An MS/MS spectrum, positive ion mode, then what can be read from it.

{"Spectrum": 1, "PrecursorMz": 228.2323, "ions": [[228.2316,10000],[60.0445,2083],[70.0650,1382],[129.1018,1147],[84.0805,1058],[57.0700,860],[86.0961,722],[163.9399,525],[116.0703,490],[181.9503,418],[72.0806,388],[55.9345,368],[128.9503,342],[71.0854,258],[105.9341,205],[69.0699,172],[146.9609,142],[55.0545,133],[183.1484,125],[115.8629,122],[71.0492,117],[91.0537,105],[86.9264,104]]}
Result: Likely formula C14H29NO ([M+H]+, ion C14H30NO+). Confidence 0.77. It comes off at 207 s.
Peaks: 228.2316: C14H30NO+ precursor | 86.0961: C5H12N+ | 84.0805: C5H10N+ | 72.0806: C4H10N+ | 71.0854: C5H11+ | 71.0492: C4H7O+ | 70.0650: C4H8N+ | 69.0699: C5H9+ | 60.0445: C2H6NO+ | 57.0700: C4H9+ | 55.0545: C4H7+

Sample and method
Species: Mus musculus
MS platform: Q Exactive
Study: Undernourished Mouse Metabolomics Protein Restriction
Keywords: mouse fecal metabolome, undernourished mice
